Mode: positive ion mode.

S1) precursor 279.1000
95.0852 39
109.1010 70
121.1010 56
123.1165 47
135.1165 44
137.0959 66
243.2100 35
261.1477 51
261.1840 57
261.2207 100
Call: By mass alone: 137.0959 C9H13O+, 121.1010 C9H13+, 109.1010 C8H13+. Retention 4.5 min.

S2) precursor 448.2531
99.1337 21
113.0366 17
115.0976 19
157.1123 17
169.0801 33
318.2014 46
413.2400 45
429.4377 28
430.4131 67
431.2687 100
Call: By mass alone: 115.0976 C4H11N4+. Retention 4.7 min.

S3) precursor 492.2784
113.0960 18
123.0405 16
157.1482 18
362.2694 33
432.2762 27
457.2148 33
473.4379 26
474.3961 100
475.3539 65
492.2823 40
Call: Ion formula C23H42NO10+; adduct and structure open. A better scan would help confirm this. Some main peaks are unassigned, so the spectrum may be mixed. Retention 4.4 min.

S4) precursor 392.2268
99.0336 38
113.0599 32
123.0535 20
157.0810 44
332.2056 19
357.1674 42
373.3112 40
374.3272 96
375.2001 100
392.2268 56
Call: Mass differences fit NH3 to 375.2001, C2H4O2 to 332.2056. By mass alone: 113.0599 C6H9O2+. Retention 4.4 min.

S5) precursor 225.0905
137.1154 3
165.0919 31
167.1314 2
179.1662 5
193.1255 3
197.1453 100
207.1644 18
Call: Ion formula C15H13O2+; adduct and structure open. A better scan would help confirm this. Some main peaks are unassigned, so the spectrum may be mixed. Retention 4.4 min.

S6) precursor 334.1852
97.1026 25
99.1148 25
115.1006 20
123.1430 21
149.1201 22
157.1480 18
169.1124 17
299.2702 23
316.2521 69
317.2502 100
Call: Ion formula C15H28NO7+; adduct and structure open. A better scan would help confirm this. Some main peaks are unassigned, so the spectrum may be mixed. Retention 4.4 min.

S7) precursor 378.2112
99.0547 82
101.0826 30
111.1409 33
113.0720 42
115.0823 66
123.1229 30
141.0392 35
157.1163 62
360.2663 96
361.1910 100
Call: Tentative composition C17H32NO8+. A better scan would help confirm this. Some main peaks are unassigned, so the spectrum may be mixed. Retention 4.4 min.

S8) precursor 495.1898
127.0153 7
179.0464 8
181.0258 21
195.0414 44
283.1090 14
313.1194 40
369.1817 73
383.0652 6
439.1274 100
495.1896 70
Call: Mass differences fit C4H8 to 439.1274. Candidate ion formulas, none certain: C21H37O9P2+ 0.73. If right, neutral C21H36O9P2, [M+H]+. Assuming C21H37O9P2+: fragment formulas: 439.1274 C17H29O9P2+, 369.1817 C19H30O5P+. Retention 4.5 min.

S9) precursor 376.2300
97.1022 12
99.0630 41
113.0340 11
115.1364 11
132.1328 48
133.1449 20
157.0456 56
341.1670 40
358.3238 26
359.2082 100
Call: By mass alone: 133.1449 C5H17N4+, 113.0340 C4H5N2O2+. Retention 4.1 min.

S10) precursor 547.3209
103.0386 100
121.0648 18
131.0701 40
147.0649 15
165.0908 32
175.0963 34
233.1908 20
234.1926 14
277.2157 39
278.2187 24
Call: By mass alone: 131.0701 C6H11O3+, 121.0648 C8H9O+, 103.0386 C4H7O3+. Candidate ion formulas, none certain: C26H47N2O10+ 0.37. Retention 4.0 min.

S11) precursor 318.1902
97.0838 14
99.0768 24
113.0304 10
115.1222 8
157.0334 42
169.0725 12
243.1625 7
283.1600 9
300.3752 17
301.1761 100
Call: Ion formula C15H28NO6+; adduct and structure open. A better scan would help confirm this. Some main peaks are unassigned, so the spectrum may be mixed. Retention 4.2 min.

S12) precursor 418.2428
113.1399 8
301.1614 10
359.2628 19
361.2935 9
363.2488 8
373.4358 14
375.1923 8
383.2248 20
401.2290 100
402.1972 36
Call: Tentative composition C20H36NO8+. A better scan would help confirm this. Some main peaks are unassigned, so the spectrum may be mixed. Retention 4.2 min.

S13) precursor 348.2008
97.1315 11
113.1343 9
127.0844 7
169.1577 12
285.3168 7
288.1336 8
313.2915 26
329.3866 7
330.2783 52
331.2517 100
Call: Tentative composition C16H30NO7+. A better scan would help confirm this. Some main peaks are unassigned, so the spectrum may be mixed. Retention 4.1 min.

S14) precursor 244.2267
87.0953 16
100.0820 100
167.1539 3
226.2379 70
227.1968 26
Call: Tentative composition C14H30NO2+. Some main peaks are unassigned, so the spectrum may be mixed. Retention 4.0 min.

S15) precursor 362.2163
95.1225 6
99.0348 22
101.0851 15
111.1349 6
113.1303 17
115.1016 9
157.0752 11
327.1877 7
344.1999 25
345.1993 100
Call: Ion formula C17H32NO7+; adduct and structure open. A better scan would help confirm this. Some main peaks are unassigned, so the spectrum may be mixed. Retention 4.4 min.

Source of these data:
Species: Homo sapiens
Instrument: LTQ Velos ETD
Material: blood plasma
Method: LC-MS/MS lipidomics positive mode
Clinical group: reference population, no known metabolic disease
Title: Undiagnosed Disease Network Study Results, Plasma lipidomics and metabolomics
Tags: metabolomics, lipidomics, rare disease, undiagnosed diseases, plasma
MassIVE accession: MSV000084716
